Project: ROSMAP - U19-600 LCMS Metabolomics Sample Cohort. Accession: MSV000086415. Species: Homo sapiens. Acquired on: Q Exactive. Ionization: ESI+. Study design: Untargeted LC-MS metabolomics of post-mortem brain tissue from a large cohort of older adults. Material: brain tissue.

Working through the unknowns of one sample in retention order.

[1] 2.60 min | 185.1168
121.101/1000 C9H13+ loss of CH2O2 + H2O,109.065/584 C7H9O+ loss of C3H8O2,84.960/469,139.111/442 C9H15O+ loss of CH2O2,81.070/393 C6H9+ loss of C4H8O3,167.106/352 C10H15O2+ loss of H2O,71.050/337 C4H7O+ loss of C6H10O2,117.980/311,140.107/311,123.117/282 C9H15+ loss of CH2O3
Ion C10H17O3+, likely [M+H]+ of C10H16O3; structure open. Estimated probability 0.87.

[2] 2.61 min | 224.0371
99.044/1000 C5H7O2+ loss of C5H3NOS,224.037/826 C10H10NO3S+ precursor,193.073/248,71.050/144 C4H7O+ loss of C6H3NO2S,207.137/136,194.027/126 C9H8NO2S+ loss of CH2O,191.003/116 C9H5NO2S+•,209.014/113 C9H7NO3S+•,109.101/90,149.096/89
Ion C10H10NO3S+, likely [M+H]+ of C10H9NO3S; structure open. This scan alone may not settle the call. Estimated probability 0.80.

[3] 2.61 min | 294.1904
209.117/1000 C12H17O3+ loss of CH11NO3,127.112/515 C8H15O+ loss of C5H13NO5,97.065/495 C6H9O+ loss of C7H19NO5,95.086/491 C7H11+ loss of C6H17NO6,121.101/457 C9H13+ loss of C4H15NO6,99.044/393 C5H7O2+ loss of C8H21NO4,93.070/333 C7H9+,107.086/332 C8H11+ loss of C5H17NO6,71.050/329 C4H7O+,125.060/324 C7H9O2+ loss of C6H19NO4
Best ion formula, uncertain: C13H28NO6+. Estimated probability 0.63.

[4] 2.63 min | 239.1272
123.080/1000 C8H11O+ loss of C5H8O3,99.044/759 C5H7O2+ loss of C8H12O2,161.096/338 C11H13O+ loss of C2H6O3,221.117/326 C13H17O3+ loss of H2O,137.096/298 C9H13O+ loss of C4H6O3,95.049/296 C6H7O+ loss of C7H12O3,205.121/277,109.065/255 C7H9O+ loss of C6H10O3,223.132/244,165.091/225 C10H13O2+ loss of C3H6O2
Ion C13H19O4+, likely [M+H]+ of C13H18O4; structure open. This scan alone may not settle the call. Estimated probability 0.70.

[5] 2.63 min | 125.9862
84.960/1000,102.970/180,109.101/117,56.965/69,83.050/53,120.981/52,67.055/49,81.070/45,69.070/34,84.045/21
Likely calcium adduct ion: CaC3H4NO2+. Estimated probability 0.79.

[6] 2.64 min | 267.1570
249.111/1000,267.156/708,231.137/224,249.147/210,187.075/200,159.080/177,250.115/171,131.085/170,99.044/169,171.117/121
Best ion formula, uncertain: C13H24NaO4+. This scan alone may not settle the call.

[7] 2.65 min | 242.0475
242.047/1000 C10H12NO4S+ precursor,224.037/404 C10H10NO3S+ loss of H2O,207.137/286,99.044/282 C5H7O2+ loss of C5H5NO2S,149.096/280,199.030/271 C8H9NO3S+•,71.050/240 C4H7O+ loss of C6H5NO3S,135.080/236 C9H11O+ loss of CHNO3S,107.086/232 C8H11+ loss of C2HNO4S,123.080/211 C8H11O+ loss of C2HNO3S
Ion C10H12NO4S+, likely [M+H]+ of C10H11NO4S; structure open. This scan alone may not settle the call. Estimated probability 0.81.

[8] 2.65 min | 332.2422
127.075/1000 C7H11O2+,146.027/642,100.022/508,89.060/368,251.164/203 C15H23O3+ loss of C2H11NO2,83.050/183 C5H7O+,120.081/178,107.085/176 C8H11+,99.044/175 C5H7O2+,133.086/149
Best ion formula, uncertain: C17H34NO5+. Estimated probability 0.54.

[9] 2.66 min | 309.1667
309.166/1000 C15H26NaO5+ precursor,99.044/95 C5H7O2+,291.156/92 C15H24NaO4+ loss of H2O,125.096/87 C8H13O+ loss of C7H13NaO4,135.080/66 C9H11O+ loss of C6H15NaO4,247.026/60,163.111/51 C11H15O+ loss of C4H11NaO4,127.112/50 C8H15O+ loss of C7H11NaO4,125.060/50 C7H9O2+ loss of C8H17NaO3,109.065/49 C7H9O+
Best ion formula, uncertain: C15H26NaO5+. Estimated probability 0.59.

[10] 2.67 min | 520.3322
89.060/1000 C4H9O2+ from *CCOCCO,133.086/678 C6H13O3+ from *CCOCCOCCO,70.066/194,177.112/167 C8H17O4+ from *CCOCCOCCOCCO,87.044/128 C4H7O2+,98.060/94,91.887/81,91.889/68,211.144/59,86.097/58
Likely undecaethylene glycol, OCCOCCOCCOCCOCCOCCOCCOCCOCCOCCOCCO (C22H46O12, [M+NH4]+). Class: Organooxygen compounds. Estimated probability 0.77.
Candidates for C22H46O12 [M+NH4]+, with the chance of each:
undecaethylene glycol, OCCOCCOCCOCCOCCOCCOCCOCCOCCOCCOCCO (0.77)
not listed (0.23)

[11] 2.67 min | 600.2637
249.111/1000 C14H17O4+,250.115/201,181.049/154 C9H9O4+,70.066/52,86.097/38,225.075/35,267.121/33,187.075/30,361.100/29,322.213/25
Likely Lyoniresinol 9'-glucoside, COc1cc(C2c3c(cc(OC)c(O)c3OC)CC(CO)C2COC2OC(CO)C(O)C(O)C2O)cc(OC)c1O or a close isomer (C28H38O13, [M+NH4]+). Class: Lignan glycosides. Estimated probability 0.70.
Candidates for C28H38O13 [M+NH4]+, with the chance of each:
Lyoniresinol 9'-glucoside, COc1cc(C2c3c(cc(OC)c(O)c3OC)CC(CO)C2COC2OC(CO)C(O)C(O)C2O)cc(OC)c1O (0.34)
5,5'-Dimethoxylariciresinol 4-O-glucoside, COc1cc(CC2COC(c3cc(OC)c(OC4OC(CO)C(O)C(O)C4O)c(OC)c3)C2CO)cc(OC)c1O (0.04)
not listed (0.62)

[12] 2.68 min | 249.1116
191.104/1000,95.086/308 C7H11+ loss of C7H6O4,99.044/236 C5H7O2+ loss of C9H10O2,215.127/153,59.050/143 C3H7O+ loss of C11H10O3,149.096/139 C10H13O+ loss of C4H4O3,131.085/135 C10H11+ loss of C4H6O4,121.101/134 C9H13+ loss of C5H4O4,107.086/120 C8H11+ loss of C6H6O4,105.070/119 C8H9+ loss of C6H8O4
Ion formula C14H17O4+; adduct and structure open. This scan alone may not settle the call. Estimated probability 0.98.

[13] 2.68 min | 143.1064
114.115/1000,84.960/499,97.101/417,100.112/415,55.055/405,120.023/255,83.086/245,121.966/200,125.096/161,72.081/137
Ion C8H15O2+, likely [M+H]+ of C8H14O2; structure open. Much of the strong signal is not assigned to this ion.

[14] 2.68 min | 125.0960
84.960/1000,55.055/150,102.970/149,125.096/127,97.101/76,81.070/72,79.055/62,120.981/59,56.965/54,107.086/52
Ion C8H13O+, likely [M+H]+ of C8H12O; structure open. Much of the strong signal is not assigned to this ion.

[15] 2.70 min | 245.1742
124.087/1000,209.153/867 C13H21O2+ loss of 2 H2O,123.080/866 C8H11O+ loss of C5H14O3,74.097/673,109.101/665 C8H13+ loss of C5H12O4,151.111/580 C10H15O+ loss of C3H10O3,133.101/415 C10H13+ loss of C3H12O4,125.096/399 C8H13O+ loss of C5H12O3,121.101/388 C9H13+ loss of C4H12O4,127.112/382 C8H15O+ loss of C5H10O3
Ion C13H25O4+, likely [M+H]+ of C13H24O4; structure open. Estimated probability 0.89.

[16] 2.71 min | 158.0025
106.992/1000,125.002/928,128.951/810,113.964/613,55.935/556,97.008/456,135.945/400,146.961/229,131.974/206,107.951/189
Likely iron adduct ion: FeC5H10O2+. This scan alone may not settle the call. Estimated probability 0.95.

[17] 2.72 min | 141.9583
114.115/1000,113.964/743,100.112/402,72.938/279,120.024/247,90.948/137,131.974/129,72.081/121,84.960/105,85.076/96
Reads as inorganic or metal-containing ion. Estimated probability 0.80.

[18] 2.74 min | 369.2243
369.224/1000 C18H34NaO6+ precursor,236.139/178,237.142/150,218.128/64,351.214/64 C18H32NaO5+ loss of H2O,219.132/45,99.081/25 C6H11O+,148.050/21,146.027/21,83.049/18 C5H7O+
Ion C18H34NaO6+, likely [M+Na]+ of C18H34O6; structure open. Estimated probability 0.73.

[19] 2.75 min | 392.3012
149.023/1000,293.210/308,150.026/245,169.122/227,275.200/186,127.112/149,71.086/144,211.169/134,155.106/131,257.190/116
Low-mass fragments fit 169.122 C10H17O2+, 155.106 C9H15O2+, 149.023 C8H5O3+, 127.112 C8H15O+, 71.086 C5H11+. Commonly read as 149.023 (phthalate), though other structures fit. No formula scored well. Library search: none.

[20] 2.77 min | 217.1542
95.086/1000 C7H11+ loss of C3H10N2O3,139.111/900 C9H15O+ loss of CH6N2O2,61.040/498,113.096/435 C7H13O+ loss of C3H8N2O2,121.101/382 C9H13+ loss of CH8N2O3,93.070/270 C7H9+ loss of C3H12N2O3,157.122/264 C9H17O2+ loss of CH4N2O,79.055/163 C6H7+ loss of C4H14N2O3,113.060/153 C6H9O2+ loss of C4H12N2O,69.070/143 C5H9+ loss of C5H12N2O3
Ion C10H21N2O3+, likely [M+H]+ of C10H20N2O3; structure open. This scan alone may not settle the call. Estimated probability 0.74.

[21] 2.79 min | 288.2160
227.164/1000 C13H23O3+ loss of C2H7NO,109.101/655 C8H13+ loss of C7H17NO4,209.153/650 C13H21O2+ loss of C2H9NO2,127.112/609 C8H15O+ loss of C7H15NO3,95.049/398 C6H7O+ loss of C9H23NO3,167.106/309,151.111/212 C10H15O+ loss of C5H15NO3,191.143/196 C13H19O+ loss of C2H11NO3,225.148/160 C13H21O3+ loss of C2H9NO,133.101/118 C10H13+ loss of C5H17NO4
Best ion formula, uncertain: C15H30NO4+. Estimated probability 0.81.

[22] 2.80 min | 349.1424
331.131/1000 C14H23N2O5S+ loss of H2O,162.022/927 C5H8NO3S+ loss of C9H17NO3,76.022/833 C2H6NS+,207.065/686 C11H11O4+ loss of C3H14N2O2S,153.091/684 C9H13O2+ loss of C5H12N2O4S,179.048/653,107.086/599 C8H11+,151.039/541 C8H7O3+ loss of C6H18N2O3S,135.080/529 C9H11O+,99.081/451 C6H11O+
Ion C14H25N2O6S+, likely [M+H]+ of C14H24N2O6S; structure open. Class: Carboxylic acids and derivatives. Estimated probability 0.85.
Candidates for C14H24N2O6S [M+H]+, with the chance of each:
CCCCCC(=O)C(CC(=O)O)SCC(N)C(=O)NCC(=O)O (in silico) (0.10)
not listed (0.90)

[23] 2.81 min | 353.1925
353.193/1000 C17H30NaO6+ precursor,293.172/155 C15H26NaO4+ loss of C2H4O2,139.112/96 C9H15O+,95.086/61 C7H11+,113.096/50 C7H13O+,335.183/48 C17H28NaO5+ loss of H2O,123.080/47 C8H11O+,157.122/47 C9H17O2+ loss of C8H13NaO4,294.176/43,317.159/37
Best ion formula, uncertain: C17H30NaO6+. Estimated probability 0.76.

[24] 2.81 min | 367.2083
367.208/1000 C18H32NaO6+ precursor,351.214/135,349.198/110 C18H30NaO5+ loss of H2O,173.128/61,251.088/48 C11H16NaO5+ loss of C7H16O,350.201/48,165.090/45 C10H13O2+,99.044/40 C5H7O2+,309.167/33 C15H26NaO5+ loss of C3H6O,174.131/27
Best ion formula, uncertain: C18H32NaO6+. Estimated probability 0.80.

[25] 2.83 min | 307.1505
307.150/1000 C15H24NaO5+ precursor,289.141/147 C15H22NaO4+ loss of H2O,99.044/87 C5H7O2+,109.065/69 C7H9O+ loss of C8H15NaO4,249.109/66 C12H18NaO4+ loss of C3H6O,167.067/66 C7H12NaO3+ loss of C8H12O2,123.080/65 C8H11O+ loss of C7H13NaO4,95.049/54 C6H7O+,107.086/53 C8H11+,95.086/52 C7H11+
Best ion formula, uncertain: C15H24NaO5+. Estimated probability 0.86.

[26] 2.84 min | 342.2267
181.049/1000 C9H9O4+ loss of C9H23NO,155.106/412 C9H15O2+ loss of C9H17NO3,189.134/288,70.066/285 C4H8N+,74.097/192 C4H12N+,115.087/159,251.175/148,172.108/137,137.096/131 C9H13O+,95.086/127 C7H11+
Best ion formula, uncertain: C18H32NO5+. Estimated probability 0.83.

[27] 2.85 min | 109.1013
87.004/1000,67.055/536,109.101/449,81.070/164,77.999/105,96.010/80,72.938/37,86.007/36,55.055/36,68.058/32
Ion formula C8H13+; adduct and structure open. This scan alone may not settle the call.

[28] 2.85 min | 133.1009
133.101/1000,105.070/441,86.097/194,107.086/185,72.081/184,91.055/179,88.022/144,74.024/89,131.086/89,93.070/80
Precursor loses C2H4 to 105.070, C3H6 to 91.055. Low-mass fragments fit 131.086 C10H11+, 107.086 C8H11+, 105.070 C8H9+, 93.070 C7H9+, 91.055 C7H7+. Commonly read as 91.055 (benzyl or tropylium), though other structures fit. No formula scored well. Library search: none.

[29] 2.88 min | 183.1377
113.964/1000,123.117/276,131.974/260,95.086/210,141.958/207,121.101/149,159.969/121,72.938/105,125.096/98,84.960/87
Ion C11H19O2+, likely [M+H]+ of C11H18O2; structure open. Much of the strong signal is not assigned to this ion.

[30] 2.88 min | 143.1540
114.115/1000,100.112/520 C6H14N+ loss of C2H5N,84.960/453,120.024/218,121.966/196,72.081/160 C4H10N+ loss of C4H9N,122.019/116,79.018/105,85.076/104 C4H9N2+ loss of C4H10,143.154/101 C8H19N2+ precursor
Ion C8H19N2+, likely [M+H]+ of C8H18N2; structure open. Estimated probability 0.83.

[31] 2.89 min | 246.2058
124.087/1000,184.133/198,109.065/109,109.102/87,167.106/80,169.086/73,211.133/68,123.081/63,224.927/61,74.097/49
Best ion formula, uncertain: C13H28NO3+. This scan alone may not settle the call.

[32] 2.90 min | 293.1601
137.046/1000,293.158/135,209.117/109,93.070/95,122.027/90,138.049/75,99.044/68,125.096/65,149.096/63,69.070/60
Low-mass fragments fit 137.046 C5H5N4O+, 125.096 C8H13O+, 99.044 C5H7O2+, 93.070 C7H9+. Formula candidates: C14H21N4O3+ 0.42. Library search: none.

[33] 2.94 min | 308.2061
95.086/1000 C7H11+,89.024/460 C3H5O3+,99.044/450 C5H7O2+,113.096/449 C7H13O+ loss of C7H17NO5,153.040/407 C4H9O6+ loss of C10H21N,123.080/319 C8H11O+ loss of C6H19NO5,109.065/266 C7H9O+ loss of C7H21NO5,141.091/242 C8H13O2+ loss of C6H17NO4,205.122/237 C13H17O2+ loss of CH13NO4,145.101/222 C11H13+ loss of C3H17NO6
Ion C14H30NO6+, likely [M+NH4]+ of C14H26O6; structure open. Estimated probability 0.79.

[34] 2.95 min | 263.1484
173.059/1000,205.086/711,145.065/549 C10H9O+ loss of C2H14O5,217.086/460,227.127/385 C12H19O4+ loss of 2 H2O,125.096/353 C8H13O+ loss of C4H10O5,97.101/282 C7H13+ loss of C5H10O6,245.138/245 C12H21O5+ loss of H2O,190.062/231,189.112/226 C9H17O4+ loss of C3H6O2
Ion formula C12H23O6+; adduct and structure open. Estimated probability 0.99.
